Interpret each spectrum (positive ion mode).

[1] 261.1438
<84.0443, 27>
<84.0807, 25>
<86.0601, 11>
<86.0963, 999> C5H12N+
<87.0994, 12>
<102.0547, 29>
<128.1067, 11>
<130.0495, 51> C5H8NO3+
<144.1016, 14>
<148.0600, 251> C5H10NO4+
<181.0967, 21>
<197.0917, 20>
<215.1385, 14>
<243.1345, 11>
<261.1447, 128> C11H21N2O5+ precursor
ID: Likely Leu-Glu, CC(C)CC(N)C(=O)NC(CCC(=O)O)C(=O)O or a close isomer (C11H20N2O5, [M+H]+). Likely class: Carboxylic acids and derivatives. Elutes at 27 s.
Structure candidates for C11H20N2O5 [M+H]+, most likely first: 0.16 Isoleucylglutamate, CCC(C)C(N)C(=O)NC(CCC(=O)O)C(=O)O; 0.08 Leu-Glu, CC(C)CC(N)C(=O)NC(CCC(=O)O)C(=O)O; 0.76 something else

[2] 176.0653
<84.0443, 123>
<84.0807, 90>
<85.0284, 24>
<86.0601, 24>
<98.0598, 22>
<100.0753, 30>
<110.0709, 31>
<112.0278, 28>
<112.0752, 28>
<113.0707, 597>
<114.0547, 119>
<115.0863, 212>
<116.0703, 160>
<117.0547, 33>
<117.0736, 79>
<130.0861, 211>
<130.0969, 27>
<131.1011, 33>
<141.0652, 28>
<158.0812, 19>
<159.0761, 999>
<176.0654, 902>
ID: Tentative composition C5H10N3O4+. This spectrum alone may not be enough to confirm it. Elutes at 22 s.

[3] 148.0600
<84.0443, 999> C4H6NO+ (CH2O2 + H2O lost)
<84.0807, 29>
<85.0283, 19>
<85.0839, 67>
<102.0547, 335> C4H8NO2+ (CH2O2 lost)
<120.0521, 10>
<130.0495, 291> C5H8NO3+ (H2O lost)
<130.0971, 142>
<131.0893, 36>
<148.0601, 77> C5H10NO4+ precursor
ID: Likely glutamic acid, NC(CCC(=O)O)C(=O)O (C5H9NO4, [M+H]+). Elutes at 22 s.
Structure candidates for C5H9NO4 [M+H]+, most likely first: 0.75 glutamic acid, NC(CCC(=O)O)C(=O)O; 0.25 something else

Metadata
Sample origin: Homo sapiens
MS platform: Q Exactive
Sample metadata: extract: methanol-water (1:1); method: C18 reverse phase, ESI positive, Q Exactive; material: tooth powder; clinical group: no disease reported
Title: phase2 1000 teeth
